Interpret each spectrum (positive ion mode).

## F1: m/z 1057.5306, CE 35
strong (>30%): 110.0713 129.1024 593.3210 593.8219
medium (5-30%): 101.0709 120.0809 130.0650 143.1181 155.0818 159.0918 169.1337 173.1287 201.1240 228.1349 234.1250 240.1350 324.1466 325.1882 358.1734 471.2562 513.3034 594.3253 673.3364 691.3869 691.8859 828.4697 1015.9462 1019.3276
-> Fragments with one fitting formula: 173.1287 C8H17N2O2+, 129.1024 C6H13N2O+, 110.0713 C5H8N3+. Commonly read as 110.0713 (histidine immonium), though other structures fit. No confident formula. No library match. The spectrum may be mixed. It comes off at 5.3 min.

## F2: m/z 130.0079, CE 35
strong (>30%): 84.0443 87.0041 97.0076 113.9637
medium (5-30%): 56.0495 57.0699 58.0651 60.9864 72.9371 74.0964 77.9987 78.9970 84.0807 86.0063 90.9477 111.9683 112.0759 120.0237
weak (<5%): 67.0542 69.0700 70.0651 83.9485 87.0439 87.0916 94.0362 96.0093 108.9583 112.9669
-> No confident formula. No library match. The spectrum may be mixed. It comes off at 5.4 min.

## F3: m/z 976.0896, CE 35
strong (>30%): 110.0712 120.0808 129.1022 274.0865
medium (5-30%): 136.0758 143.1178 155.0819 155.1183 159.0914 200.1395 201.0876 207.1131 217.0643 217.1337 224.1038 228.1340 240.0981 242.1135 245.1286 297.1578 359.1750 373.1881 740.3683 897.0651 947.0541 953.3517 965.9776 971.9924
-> Fragments with one fitting formula: 129.1022 C6H13N2O+, 120.0808 C8H10N+, 110.0712 C5H8N3+. Commonly read as 120.0808 (phenylalanine immonium), 110.0712 (histidine immonium), though other structures fit. No confident formula. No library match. The spectrum may be mixed. It comes off at 5.8 min.

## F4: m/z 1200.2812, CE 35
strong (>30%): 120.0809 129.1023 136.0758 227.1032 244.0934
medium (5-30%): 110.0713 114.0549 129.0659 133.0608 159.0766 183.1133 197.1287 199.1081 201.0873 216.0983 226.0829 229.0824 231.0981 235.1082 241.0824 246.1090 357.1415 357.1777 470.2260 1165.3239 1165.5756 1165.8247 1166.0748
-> Fragments with one fitting formula: 136.0758 C8H10NO+, 129.1023 C6H13N2O+, 120.0809 C8H10N+. Commonly read as 136.0758 (tyrosine immonium), 120.0809 (phenylalanine immonium), though other structures fit. No confident formula. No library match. The spectrum may be mixed. It comes off at 6.1 min.

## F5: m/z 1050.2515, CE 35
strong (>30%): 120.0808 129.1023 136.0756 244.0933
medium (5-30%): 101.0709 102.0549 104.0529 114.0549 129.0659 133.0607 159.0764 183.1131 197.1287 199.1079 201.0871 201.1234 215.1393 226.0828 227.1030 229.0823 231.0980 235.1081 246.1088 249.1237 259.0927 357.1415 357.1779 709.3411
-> Fragments with one fitting formula: 136.0756 C8H10NO+, 129.1023 C6H13N2O+, 120.0808 C8H10N+. Commonly read as 136.0756 (tyrosine immonium), 120.0808 (phenylalanine immonium), though other structures fit. No confident formula. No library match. The spectrum may be mixed. It comes off at 6.1 min.

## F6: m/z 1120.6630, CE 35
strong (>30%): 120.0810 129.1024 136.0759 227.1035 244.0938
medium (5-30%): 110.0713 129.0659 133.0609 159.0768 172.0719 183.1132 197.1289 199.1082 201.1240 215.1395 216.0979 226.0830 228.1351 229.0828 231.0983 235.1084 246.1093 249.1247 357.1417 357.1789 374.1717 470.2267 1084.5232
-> Fragments with one fitting formula: 136.0759 C8H10NO+, 129.1024 C6H13N2O+, 120.0810 C8H10N+. Commonly read as 136.0759 (tyrosine immonium), 120.0810 (phenylalanine immonium), though other structures fit. No confident formula. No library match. The spectrum may be mixed. It comes off at 6.1 min.

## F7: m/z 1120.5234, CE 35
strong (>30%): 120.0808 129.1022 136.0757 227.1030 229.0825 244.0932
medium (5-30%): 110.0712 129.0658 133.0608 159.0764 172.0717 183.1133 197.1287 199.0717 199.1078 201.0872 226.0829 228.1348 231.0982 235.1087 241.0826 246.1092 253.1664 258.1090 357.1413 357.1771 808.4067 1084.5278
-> Fragments with one fitting formula: 136.0757 C8H10NO+, 129.1022 C6H13N2O+, 120.0808 C8H10N+. Commonly read as 136.0757 (tyrosine immonium), 120.0808 (phenylalanine immonium), though other structures fit. No confident formula. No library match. The spectrum may be mixed. It comes off at 6.1 min.

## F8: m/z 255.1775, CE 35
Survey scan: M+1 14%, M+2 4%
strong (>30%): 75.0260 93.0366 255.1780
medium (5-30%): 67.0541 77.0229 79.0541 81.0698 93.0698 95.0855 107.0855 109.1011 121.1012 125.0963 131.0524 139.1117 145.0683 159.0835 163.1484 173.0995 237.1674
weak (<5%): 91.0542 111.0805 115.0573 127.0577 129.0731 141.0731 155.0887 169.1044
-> Precursor loses H2O to 237.1674. Tentative formulas, best first: C15H27OS+ (97% of fragment height). Under C15H27OS+: peaks explained: 139.1117 C9H15O+, 95.0855 C7H11+, 93.0366 C3H9OS+, 75.0260 C3H7S+. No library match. It comes off at 6.3 min.

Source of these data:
Organism: Homo sapiens
Acquired on: Thermo Orbitrap Fusion Lumos Tribrid
Study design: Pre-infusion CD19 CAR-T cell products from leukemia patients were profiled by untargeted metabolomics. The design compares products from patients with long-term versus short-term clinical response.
Sample: method: reversed-phase positive mode; clinical group: leukemia; material: pre-infusion CD19 CAR-T cells; sample source: CAR-T cells; outcome: Short term responders
Study: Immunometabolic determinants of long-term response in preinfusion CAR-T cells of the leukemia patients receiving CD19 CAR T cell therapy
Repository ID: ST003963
